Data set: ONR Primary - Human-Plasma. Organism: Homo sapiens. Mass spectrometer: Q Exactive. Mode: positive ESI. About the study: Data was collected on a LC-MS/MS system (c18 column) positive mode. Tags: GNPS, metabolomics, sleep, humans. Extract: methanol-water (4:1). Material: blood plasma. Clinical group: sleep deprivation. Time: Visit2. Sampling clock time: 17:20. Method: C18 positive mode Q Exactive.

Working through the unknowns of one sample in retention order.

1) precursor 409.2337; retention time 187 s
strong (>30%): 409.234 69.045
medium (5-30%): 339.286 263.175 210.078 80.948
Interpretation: Mass differences fit C6H10O4 to 263.175. Fragments with one fitting formula: 69.045 C3H5N2+. Tentative formulas, best first: C21H33N2O6+ (75% of fragment height). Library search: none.

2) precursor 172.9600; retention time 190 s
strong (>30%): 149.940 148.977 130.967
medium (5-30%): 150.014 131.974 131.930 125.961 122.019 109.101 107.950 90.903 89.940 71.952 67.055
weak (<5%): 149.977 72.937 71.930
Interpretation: Likely inorganic or metal-containing ion.

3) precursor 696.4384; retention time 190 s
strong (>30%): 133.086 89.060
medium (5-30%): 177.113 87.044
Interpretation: Likely HO-PEG15-OH, OCCOCCOCCOCCOCCOCCOCCOCCOCCOCCOCCOCCOCCOCCOCCO (C30H62O16, [M+NH4]+). Class: Organooxygen compounds.
Chance of each structure for C30H62O16 [M+NH4]+: HO-PEG15-OH, OCCOCCOCCOCCOCCOCCOCCOCCOCCOCCOCCOCCOCCOCCOCCO 0.88; other 0.12

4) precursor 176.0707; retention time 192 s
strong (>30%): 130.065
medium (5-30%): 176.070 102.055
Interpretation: Mass differences fit CH2O2 to 130.065. Likely Indole-3-acetic acid, O=C(O)Cc1c[nH]c2ccccc12 (C10H9NO2, [M+H]+). Class: Indoles and derivatives.
Chance of each structure for C10H9NO2 [M+H]+: Indole-3-acetic acid, O=C(O)Cc1c[nH]c2ccccc12 0.76; other 0.24

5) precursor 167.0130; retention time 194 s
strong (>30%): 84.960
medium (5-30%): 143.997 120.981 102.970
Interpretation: Likely inorganic or metal-containing ion.

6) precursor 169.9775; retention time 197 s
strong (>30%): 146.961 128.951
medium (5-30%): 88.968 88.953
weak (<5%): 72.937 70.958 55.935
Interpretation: Likely inorganic or metal-containing ion.

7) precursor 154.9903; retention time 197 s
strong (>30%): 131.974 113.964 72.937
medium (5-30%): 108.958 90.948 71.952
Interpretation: Likely inorganic or metal-containing ion.

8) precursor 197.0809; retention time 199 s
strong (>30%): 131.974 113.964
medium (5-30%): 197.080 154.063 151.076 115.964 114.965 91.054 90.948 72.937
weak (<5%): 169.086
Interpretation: Likely formula C10H12O4 ([M+H]+, ion C10H13O4+). Some main peaks are unassigned, so the spectrum may be mixed.

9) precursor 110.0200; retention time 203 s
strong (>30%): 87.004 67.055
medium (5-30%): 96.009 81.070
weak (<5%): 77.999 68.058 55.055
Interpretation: Reads as magnesium adduct ion (MgC2H4N3O+). This scan alone may not settle the call.

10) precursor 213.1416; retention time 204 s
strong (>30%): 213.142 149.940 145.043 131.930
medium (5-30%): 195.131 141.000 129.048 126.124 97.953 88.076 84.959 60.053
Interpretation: Mass differences fit H2O to 195.131. Formula: undetermined. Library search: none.

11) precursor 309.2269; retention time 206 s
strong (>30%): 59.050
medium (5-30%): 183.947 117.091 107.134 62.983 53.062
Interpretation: Likely PPG (5), CC(O)COC(C)COC(C)COC(C)COC(C)CO (C15H32O6, [M+H]+).
Chance of each structure for C15H32O6 [M+H]+: PPG (5), CC(O)COC(C)COC(C)COC(C)COC(C)CO 0.71; other 0.29

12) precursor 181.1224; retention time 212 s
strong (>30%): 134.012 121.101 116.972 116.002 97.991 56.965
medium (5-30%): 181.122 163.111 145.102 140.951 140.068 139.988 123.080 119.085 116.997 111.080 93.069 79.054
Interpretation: Mass differences fit H2O to 163.111, C2H4O2 to 121.101. Ion formula C11H17O2+; adduct and structure open. This ion alone may not settle the call. Some main peaks are unassigned, so the spectrum may be mixed.

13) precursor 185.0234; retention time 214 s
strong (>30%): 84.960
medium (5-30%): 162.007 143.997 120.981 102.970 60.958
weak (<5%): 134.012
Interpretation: Reads as calcium adduct ion (CaC5H9N2O3+).

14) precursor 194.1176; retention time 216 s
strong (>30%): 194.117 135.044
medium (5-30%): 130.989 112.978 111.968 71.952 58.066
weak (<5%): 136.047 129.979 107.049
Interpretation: Mass differences fit C3H9N to 135.044. Likely formula C11H16NO2 ([M]+, ion C11H16NO2+).
Chance of each structure for C11H16NO2 [M]+: (4-carboxyphenyl)methyl-trimethylazanium, C[N+](C)(C)Cc1ccc(C(=O)O)cc1 0.48; (3-carboxyphenyl)methyl-trimethylazanium, C[N+](C)(C)Cc1cccc(C(=O)O)c1 0.03; other 0.49

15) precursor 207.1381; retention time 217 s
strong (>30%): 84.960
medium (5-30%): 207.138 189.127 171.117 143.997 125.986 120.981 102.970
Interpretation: Mass differences fit H2O to 189.127. Ion formula probably C13H19O2+. This ion alone may not settle the call. Some main peaks are unassigned, so the spectrum may be mixed.

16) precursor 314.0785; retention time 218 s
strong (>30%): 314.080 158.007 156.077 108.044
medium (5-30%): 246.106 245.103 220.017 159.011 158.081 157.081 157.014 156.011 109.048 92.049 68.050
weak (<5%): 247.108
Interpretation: Fragments with one fitting formula: 158.081 C7H12NO3+, 156.077 C6H10N3O2+, 108.044 C6H6NO+, 92.049 C6H6N+, 68.050 C4H6N+. Formula: undetermined. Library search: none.

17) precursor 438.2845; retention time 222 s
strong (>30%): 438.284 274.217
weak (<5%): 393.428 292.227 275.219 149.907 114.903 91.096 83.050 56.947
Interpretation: Ion formula probably C24H40NO6+.

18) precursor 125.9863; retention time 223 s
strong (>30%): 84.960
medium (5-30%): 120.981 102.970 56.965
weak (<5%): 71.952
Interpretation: Reads as calcium adduct ion (CaC3H4NO2+).

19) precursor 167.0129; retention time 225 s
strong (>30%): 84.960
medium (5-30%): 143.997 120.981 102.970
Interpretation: Likely inorganic or metal-containing ion.

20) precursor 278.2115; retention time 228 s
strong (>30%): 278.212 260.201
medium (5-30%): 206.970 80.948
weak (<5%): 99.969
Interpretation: Mass differences fit H2O to 260.201. Likely formula C17H27NO2 ([M+H]+, ion C17H28NO2+).
Chance of each structure for C17H27NO2 [M+H]+: CC1CC(O)C23CC4CN(C)CCC4C2C(=O)CC3C1 0.07; CC1CC2CC(=O)C3CCCN4CCCCC23C4(O)C1 0.03; other 0.90

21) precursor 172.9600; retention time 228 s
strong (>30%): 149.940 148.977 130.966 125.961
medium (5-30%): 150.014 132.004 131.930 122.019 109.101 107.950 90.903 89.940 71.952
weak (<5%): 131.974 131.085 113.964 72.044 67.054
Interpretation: Likely inorganic or metal-containing ion.

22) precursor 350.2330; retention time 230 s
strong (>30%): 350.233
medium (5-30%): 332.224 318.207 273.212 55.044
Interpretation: Mass differences fit CH4O to 318.207. Ion formula probably C20H32NO4+.

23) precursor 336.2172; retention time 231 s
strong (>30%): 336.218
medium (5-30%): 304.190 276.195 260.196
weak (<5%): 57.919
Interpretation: Mass differences fit CH4O to 304.190. Ion formula probably C19H30NO4+.
Chance of each structure for C19H29NO4 [M+H]+: 4-[(11-methoxy-11-oxoundecyl)amino]benzoic acid, COC(=O)CCCCCCCCCCNc1ccc(C(=O)O)cc1 0.22; C=C(CCOC(C)=O)C(=O)NCC1(OC)C2CC3CC(C2)CC1C3 0.11; COC12CC3CC(C)CC4(O1)N1CCCC2(OC(C)=O)C34CCC1 (in silico) 0.03; other 0.64

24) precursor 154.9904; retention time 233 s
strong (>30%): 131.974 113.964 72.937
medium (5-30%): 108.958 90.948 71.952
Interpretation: Likely inorganic or metal-containing ion.

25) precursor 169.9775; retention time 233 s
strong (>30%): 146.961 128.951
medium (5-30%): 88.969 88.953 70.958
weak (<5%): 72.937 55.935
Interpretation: Likely inorganic or metal-containing ion.
